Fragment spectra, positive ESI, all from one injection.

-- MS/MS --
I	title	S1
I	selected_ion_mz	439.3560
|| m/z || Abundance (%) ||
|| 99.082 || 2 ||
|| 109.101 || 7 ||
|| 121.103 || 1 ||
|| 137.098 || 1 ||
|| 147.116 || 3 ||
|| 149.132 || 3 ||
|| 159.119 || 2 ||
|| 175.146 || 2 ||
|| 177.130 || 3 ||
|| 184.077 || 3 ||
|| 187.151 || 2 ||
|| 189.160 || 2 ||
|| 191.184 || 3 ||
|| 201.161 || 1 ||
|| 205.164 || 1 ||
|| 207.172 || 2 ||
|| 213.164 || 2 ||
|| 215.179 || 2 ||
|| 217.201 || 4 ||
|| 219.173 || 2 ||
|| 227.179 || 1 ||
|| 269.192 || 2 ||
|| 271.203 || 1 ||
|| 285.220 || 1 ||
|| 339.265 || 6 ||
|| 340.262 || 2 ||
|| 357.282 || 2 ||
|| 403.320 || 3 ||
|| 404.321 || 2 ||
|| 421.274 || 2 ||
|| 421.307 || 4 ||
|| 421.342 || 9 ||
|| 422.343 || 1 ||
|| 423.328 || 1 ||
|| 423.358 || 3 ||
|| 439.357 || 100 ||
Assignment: Fragments with one fitting formula: 109.101 C8H13+. Formula: undetermined. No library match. RT = 6.3 min

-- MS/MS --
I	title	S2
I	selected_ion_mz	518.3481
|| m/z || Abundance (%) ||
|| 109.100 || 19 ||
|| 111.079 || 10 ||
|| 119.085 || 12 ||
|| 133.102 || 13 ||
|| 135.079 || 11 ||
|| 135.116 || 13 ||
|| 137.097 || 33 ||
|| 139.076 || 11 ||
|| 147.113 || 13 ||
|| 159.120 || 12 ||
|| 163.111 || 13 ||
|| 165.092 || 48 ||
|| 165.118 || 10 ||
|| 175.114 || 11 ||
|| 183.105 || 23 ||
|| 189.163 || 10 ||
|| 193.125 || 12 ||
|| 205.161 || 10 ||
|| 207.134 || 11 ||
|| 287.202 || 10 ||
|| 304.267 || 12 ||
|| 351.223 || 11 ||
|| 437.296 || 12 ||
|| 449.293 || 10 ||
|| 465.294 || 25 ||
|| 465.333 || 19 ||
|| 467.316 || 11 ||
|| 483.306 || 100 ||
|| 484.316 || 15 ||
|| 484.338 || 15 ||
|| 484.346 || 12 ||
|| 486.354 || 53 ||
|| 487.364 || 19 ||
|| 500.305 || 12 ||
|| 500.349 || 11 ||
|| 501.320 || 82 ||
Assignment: Tentative composition C30H48NO6+. RT = 6.5 min

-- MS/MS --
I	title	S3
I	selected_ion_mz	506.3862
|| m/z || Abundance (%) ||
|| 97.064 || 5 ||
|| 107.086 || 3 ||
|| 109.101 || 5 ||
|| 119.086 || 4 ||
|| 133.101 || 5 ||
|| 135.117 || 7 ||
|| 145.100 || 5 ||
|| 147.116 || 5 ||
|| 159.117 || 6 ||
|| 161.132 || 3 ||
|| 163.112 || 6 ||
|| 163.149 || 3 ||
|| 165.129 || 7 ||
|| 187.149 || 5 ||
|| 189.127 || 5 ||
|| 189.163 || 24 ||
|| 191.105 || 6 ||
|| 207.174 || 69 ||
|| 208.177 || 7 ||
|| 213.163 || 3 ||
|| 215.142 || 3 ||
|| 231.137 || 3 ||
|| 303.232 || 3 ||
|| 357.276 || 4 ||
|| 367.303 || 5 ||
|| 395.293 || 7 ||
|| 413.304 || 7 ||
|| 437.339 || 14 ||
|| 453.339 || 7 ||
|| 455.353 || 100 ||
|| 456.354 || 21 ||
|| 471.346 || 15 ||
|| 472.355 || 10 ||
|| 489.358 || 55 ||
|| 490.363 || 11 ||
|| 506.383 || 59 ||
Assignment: C30H52NO5+; most likely C30H48O5 as [M+NH4]+. No structure assigned. RT = 6.4 min.
Assigned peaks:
- m/z 97.064 C6H9O+
- m/z 109.101 C8H13+
- m/z 145.100 C11H13+
- m/z 159.117 C12H15+
- m/z 163.112 C11H15O+
- m/z 187.149 C14H19+
- m/z 189.127 C13H17O+
- m/z 189.163 C14H21+
- m/z 207.174 C14H23O+
- m/z 395.293 C27H39O2+
- m/z 413.304 C27H41O3+ (C3H11NO2 lost)
- m/z 471.346 C30H47O4+ (H2O + NH3 lost)
- m/z 489.358 C30H49O5+ (NH3 lost)
- m/z 506.383 C30H52NO5+ (precursor)

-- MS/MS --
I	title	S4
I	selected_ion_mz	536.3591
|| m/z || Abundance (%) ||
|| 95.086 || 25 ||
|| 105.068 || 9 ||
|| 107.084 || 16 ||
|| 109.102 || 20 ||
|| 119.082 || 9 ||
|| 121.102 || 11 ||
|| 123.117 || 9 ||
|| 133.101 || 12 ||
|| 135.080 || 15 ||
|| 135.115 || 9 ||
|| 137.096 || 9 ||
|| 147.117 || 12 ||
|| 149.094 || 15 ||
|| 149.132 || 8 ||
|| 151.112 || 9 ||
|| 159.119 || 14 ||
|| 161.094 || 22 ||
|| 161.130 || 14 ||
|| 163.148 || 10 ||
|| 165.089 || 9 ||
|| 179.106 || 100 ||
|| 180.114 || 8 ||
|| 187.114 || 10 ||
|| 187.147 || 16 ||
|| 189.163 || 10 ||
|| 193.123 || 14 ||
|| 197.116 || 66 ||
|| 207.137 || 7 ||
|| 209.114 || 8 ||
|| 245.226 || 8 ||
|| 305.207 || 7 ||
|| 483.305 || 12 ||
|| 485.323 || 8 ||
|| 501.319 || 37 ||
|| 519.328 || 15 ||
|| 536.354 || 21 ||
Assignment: Tentative composition C30H50NO7+. RT = 6.5 min.
Assigned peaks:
- m/z 95.086 C7H11+
- m/z 109.102 C8H13+
- m/z 135.080 C9H11O+
- m/z 137.096 C9H13O+
- m/z 151.112 C10H15O+
- m/z 179.106 C11H15O2+
- m/z 193.123 C12H17O2+
- m/z 245.226 C18H29+
- m/z 501.319 C30H45O6+ (H2O + NH3 lost)
- m/z 536.354 C30H50NO7+ (precursor)

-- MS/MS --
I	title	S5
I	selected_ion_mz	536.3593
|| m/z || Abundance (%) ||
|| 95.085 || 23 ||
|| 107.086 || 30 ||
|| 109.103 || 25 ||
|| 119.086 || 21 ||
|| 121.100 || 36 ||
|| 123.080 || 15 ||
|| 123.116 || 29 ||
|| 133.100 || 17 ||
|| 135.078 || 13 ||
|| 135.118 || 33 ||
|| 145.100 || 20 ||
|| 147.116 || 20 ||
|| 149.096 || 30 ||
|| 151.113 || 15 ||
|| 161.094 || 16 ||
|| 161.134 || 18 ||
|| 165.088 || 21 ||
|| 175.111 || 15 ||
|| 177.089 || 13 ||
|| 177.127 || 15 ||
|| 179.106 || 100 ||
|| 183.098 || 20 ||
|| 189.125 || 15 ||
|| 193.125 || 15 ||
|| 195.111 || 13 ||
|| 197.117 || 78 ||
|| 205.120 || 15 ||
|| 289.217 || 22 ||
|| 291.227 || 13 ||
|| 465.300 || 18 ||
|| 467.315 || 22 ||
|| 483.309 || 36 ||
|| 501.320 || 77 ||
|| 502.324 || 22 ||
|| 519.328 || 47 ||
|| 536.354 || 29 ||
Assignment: Tentative composition C30H50NO7+. RT = 6.5 min.
Assigned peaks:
- m/z 95.085 C7H11+
- m/z 107.086 C8H11+
- m/z 119.086 C9H11+
- m/z 123.080 C8H11O+
- m/z 149.096 C10H13O+
- m/z 175.111 C12H15O+
- m/z 177.127 C12H17O+
- m/z 179.106 C11H15O2+
- m/z 197.117 C11H17O3+
- m/z 289.217 C19H29O2+
- m/z 465.300 C30H41O4+ (H9NO3 lost)
- m/z 483.309 C30H43O5+ (2 H2O + NH3 lost)
- m/z 501.320 C30H45O6+ (H2O + NH3 lost)
- m/z 536.354 C30H50NO7+ (precursor)

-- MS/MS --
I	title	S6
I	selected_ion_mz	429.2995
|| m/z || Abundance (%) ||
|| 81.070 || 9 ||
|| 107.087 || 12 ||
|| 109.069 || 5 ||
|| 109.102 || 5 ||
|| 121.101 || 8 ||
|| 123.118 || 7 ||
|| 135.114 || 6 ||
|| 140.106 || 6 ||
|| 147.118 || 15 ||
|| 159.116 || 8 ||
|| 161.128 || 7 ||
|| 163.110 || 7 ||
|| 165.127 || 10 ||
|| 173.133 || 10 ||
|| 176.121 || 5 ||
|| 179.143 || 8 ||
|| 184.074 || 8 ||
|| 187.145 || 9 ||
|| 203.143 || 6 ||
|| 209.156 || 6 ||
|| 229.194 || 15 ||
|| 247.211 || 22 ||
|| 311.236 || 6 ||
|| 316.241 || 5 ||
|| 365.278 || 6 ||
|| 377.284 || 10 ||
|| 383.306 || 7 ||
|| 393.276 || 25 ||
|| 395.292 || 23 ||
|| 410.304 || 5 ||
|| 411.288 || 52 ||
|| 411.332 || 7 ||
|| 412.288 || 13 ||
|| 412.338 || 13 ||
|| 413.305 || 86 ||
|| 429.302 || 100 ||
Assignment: Tentative composition C27H41O4+. RT = 6.5 min

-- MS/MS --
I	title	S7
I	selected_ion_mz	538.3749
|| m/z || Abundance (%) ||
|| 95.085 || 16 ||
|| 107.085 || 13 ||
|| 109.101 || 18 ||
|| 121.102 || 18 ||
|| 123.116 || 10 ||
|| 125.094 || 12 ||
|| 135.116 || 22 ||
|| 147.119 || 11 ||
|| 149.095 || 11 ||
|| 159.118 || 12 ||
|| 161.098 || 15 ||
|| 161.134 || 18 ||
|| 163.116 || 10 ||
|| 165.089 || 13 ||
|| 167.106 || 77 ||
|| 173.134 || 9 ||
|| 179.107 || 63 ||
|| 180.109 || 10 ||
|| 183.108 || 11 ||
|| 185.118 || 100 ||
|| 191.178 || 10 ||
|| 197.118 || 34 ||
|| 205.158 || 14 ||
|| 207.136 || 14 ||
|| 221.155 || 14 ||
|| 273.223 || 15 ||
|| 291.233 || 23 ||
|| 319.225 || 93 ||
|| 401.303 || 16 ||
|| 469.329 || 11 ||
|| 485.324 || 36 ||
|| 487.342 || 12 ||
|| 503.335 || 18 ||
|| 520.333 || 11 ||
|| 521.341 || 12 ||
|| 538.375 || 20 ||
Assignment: Tentative composition C30H52NO7+. RT = 6.4 min.
Assigned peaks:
- m/z 95.085 C7H11+
- m/z 107.085 C8H11+
- m/z 109.101 C8H13+
- m/z 149.095 C10H13O+
- m/z 167.106 C10H15O2+
- m/z 179.107 C11H15O2+
- m/z 185.118 C10H17O3+
- m/z 205.158 C14H21O+
- m/z 221.155 C14H21O2+
- m/z 291.233 C19H31O2+
- m/z 401.303 C26H41O3+
- m/z 485.324 C30H45O5+ (2 H2O + NH3 lost)
- m/z 503.335 C30H47O6+ (H2O + NH3 lost)
- m/z 538.375 C30H52NO7+ (precursor)

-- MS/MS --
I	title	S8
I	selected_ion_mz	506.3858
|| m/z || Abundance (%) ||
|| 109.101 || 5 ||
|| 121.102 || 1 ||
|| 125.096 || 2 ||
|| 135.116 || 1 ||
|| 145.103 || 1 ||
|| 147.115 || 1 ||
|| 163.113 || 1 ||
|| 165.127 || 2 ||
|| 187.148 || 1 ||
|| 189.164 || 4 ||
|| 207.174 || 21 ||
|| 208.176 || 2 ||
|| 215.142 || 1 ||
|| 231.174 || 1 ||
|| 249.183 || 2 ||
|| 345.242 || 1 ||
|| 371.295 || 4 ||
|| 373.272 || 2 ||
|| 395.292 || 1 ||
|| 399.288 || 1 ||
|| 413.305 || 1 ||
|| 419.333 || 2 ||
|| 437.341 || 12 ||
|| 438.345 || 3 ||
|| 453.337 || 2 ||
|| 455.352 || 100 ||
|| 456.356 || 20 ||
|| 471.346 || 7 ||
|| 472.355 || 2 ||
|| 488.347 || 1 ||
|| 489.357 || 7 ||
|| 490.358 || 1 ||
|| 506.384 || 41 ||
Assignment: C30H52NO5+; most likely C30H48O5 as [M+NH4]+. No structure assigned. RT = 6.3 min

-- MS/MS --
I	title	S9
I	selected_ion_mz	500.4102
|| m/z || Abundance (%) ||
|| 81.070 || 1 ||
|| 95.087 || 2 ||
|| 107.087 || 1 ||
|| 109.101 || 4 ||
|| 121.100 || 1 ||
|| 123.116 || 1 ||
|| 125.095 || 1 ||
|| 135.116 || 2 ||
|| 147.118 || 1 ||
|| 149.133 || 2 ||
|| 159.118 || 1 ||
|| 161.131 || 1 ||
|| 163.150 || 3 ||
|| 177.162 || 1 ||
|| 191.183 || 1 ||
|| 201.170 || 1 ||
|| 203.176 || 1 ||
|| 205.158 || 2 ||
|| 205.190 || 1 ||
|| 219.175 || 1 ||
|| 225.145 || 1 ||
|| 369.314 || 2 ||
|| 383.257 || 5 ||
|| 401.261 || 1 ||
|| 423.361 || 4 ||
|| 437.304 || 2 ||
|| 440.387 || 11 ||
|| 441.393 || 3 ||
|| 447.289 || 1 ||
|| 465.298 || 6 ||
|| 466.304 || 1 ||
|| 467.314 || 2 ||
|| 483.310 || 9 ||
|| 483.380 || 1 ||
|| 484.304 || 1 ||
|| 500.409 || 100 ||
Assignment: Tentative composition C32H54NO3+. A better scan would help confirm this. RT = 6.5 min

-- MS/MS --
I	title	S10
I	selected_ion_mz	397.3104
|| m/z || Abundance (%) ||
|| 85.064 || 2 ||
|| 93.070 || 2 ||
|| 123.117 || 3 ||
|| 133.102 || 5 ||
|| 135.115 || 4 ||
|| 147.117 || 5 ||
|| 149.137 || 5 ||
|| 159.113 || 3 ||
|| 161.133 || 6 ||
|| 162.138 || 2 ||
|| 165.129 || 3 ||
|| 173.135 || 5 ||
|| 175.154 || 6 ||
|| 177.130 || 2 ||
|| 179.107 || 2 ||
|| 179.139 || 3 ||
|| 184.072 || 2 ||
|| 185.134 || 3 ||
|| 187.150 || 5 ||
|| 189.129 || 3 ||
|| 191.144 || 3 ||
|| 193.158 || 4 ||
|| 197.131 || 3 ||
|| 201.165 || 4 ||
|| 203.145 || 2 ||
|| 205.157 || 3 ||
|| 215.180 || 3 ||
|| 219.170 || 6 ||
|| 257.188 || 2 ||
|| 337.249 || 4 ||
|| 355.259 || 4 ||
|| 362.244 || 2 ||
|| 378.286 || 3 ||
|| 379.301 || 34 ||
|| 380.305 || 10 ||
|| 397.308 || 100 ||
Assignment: Tentative composition C27H41O2+. A better scan would help confirm this. RT = 6.4 min.
Assigned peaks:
- m/z 93.070 C7H9+
- m/z 179.107 C11H15O2+
- m/z 191.144 C13H19O+
- m/z 193.158 C13H21O+
- m/z 215.180 C16H23+
- m/z 379.301 C27H39O+ (H2O lost)
- m/z 397.308 C27H41O2+ (precursor)
Candidates, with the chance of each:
- 16-Dehydroepicalcitriol, C=C1C(=CC=C2CCCC3(C)C(C(C)CCCC(C)(C)O)=CCC23)CC(O)CC1O as [M+H-H2O]+ (0.11)
- C=C(C)C(=O)CCC(C)C1CCC2C(=CC=C3CC(O)CCC3=C)CCCC21C as [M+H]+ (0.05)
- C=C1CCC(O)CC1=CC=C1CCCC2(C)C(C(C)CC=CC(C)(C)O)=CCC12 as [M+H]+ (0.03)
- C=C1CCC(O)CC1=CC=C1CCCC2(C)C1CCC2C(C)C=CC(=O)C(C)C as [M+H]+ (0.03)
- C=C1CCC(O)CC1=CC=C1CCCC2(C)C1CCC2C(C)CC#CC(C)(C)O as [M+H]+ (0.03)
- not listed (0.75)

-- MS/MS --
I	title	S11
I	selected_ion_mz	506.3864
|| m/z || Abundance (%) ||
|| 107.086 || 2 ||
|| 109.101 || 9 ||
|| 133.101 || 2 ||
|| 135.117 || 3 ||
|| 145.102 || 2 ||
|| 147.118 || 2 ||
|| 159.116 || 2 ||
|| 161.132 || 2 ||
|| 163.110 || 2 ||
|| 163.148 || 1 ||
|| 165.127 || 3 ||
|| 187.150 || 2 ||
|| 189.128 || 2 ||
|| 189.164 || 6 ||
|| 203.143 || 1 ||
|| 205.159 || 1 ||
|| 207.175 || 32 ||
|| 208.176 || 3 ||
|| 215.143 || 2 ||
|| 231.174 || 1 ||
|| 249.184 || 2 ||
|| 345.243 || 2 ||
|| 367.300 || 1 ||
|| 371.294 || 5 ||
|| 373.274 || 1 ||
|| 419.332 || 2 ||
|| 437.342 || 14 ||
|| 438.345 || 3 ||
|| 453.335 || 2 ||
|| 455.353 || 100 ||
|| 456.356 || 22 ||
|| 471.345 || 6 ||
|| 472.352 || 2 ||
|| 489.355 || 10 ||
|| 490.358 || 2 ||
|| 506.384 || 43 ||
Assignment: C30H52NO5+; most likely C30H48O5 as [M+NH4]+. No structure assigned. RT = 6.4 min

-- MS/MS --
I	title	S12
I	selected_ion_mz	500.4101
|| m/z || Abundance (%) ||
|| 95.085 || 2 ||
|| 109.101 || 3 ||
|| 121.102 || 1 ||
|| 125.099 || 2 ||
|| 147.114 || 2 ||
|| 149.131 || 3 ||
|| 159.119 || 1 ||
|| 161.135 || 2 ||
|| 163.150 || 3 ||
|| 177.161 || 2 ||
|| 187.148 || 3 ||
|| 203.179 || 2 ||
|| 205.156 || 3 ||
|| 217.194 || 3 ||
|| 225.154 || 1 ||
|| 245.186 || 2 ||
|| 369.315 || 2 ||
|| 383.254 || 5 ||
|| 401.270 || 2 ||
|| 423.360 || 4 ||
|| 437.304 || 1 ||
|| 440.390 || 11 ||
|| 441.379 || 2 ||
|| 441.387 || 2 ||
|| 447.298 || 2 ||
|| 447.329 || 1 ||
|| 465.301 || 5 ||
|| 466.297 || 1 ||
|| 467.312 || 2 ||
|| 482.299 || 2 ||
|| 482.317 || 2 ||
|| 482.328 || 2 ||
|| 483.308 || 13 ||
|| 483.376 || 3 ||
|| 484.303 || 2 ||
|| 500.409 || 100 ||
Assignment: Tentative composition C32H54NO3+. A better scan would help confirm this. RT = 6.5 min

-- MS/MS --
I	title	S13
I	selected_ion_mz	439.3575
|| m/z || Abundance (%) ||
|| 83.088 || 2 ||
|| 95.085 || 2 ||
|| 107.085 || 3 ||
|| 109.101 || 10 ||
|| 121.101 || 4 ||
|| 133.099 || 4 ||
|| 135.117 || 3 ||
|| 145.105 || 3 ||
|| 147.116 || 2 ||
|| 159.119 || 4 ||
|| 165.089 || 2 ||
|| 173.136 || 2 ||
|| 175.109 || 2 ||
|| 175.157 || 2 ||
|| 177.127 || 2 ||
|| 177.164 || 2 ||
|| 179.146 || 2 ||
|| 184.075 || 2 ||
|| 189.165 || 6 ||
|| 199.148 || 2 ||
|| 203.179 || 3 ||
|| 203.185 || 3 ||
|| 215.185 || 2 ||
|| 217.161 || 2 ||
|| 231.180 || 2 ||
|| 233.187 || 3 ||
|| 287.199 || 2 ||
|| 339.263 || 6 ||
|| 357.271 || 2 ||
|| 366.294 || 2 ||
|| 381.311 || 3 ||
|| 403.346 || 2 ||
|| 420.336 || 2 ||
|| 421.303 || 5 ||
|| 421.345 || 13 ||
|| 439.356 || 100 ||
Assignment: The ion is C30H47O2+. RT = 6.4 min

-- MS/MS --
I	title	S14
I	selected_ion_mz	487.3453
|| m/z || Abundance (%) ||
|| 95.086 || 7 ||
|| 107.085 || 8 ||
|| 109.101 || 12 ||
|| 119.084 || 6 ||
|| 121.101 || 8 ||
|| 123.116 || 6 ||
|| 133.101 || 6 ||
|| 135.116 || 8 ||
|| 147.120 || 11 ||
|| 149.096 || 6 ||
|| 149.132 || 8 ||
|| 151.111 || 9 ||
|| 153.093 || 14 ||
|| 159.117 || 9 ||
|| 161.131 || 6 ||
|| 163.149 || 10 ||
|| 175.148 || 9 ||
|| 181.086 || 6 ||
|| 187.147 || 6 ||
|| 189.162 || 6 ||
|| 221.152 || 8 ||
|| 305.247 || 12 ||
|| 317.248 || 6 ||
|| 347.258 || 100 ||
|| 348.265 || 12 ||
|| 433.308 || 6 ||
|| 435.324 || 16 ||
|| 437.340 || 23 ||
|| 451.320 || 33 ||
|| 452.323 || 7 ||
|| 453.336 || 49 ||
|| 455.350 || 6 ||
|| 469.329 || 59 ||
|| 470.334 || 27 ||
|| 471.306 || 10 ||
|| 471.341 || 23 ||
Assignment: Tentative composition C30H47O5+. A better scan would help confirm this. RT = 6.6 min.
Assigned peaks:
- m/z 95.086 C7H11+
- m/z 107.085 C8H11+
- m/z 109.101 C8H13+
- m/z 149.096 C10H13O+
- m/z 159.117 C12H15+
- m/z 181.086 C10H13O3+
- m/z 187.147 C14H19+
- m/z 305.247 C20H33O2+
- m/z 317.248 C21H33O2+
- m/z 347.258 C22H35O3+
- m/z 348.265 C22H36O3+•
- m/z 433.308 C30H41O2+ (3 H2O lost)
- m/z 451.320 C30H43O3+ (2 H2O lost)
- m/z 469.329 C30H45O4+ (H2O lost)

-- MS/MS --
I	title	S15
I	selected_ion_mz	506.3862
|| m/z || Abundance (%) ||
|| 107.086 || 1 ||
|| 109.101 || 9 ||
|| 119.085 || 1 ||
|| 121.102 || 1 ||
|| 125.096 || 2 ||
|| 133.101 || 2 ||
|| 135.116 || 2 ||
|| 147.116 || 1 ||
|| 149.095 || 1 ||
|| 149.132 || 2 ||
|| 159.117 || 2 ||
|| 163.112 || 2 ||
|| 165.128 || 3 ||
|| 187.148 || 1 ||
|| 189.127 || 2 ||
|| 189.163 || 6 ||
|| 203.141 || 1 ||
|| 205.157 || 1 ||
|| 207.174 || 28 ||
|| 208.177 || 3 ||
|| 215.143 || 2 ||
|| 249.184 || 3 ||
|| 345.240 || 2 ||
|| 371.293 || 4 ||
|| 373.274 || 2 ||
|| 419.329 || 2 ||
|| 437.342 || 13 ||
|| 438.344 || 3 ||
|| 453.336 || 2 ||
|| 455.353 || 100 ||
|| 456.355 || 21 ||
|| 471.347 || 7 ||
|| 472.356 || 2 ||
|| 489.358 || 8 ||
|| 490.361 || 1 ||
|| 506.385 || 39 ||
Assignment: C30H52NO5+; most likely C30H48O5 as [M+NH4]+. No structure assigned. RT = 6.3 min

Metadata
Source given for the study: eudicotyledons
Mass spectrometer: Maxis II q-TOF
Preparation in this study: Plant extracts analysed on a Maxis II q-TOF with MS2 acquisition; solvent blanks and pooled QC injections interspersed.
Study: Various plant parts
Accession: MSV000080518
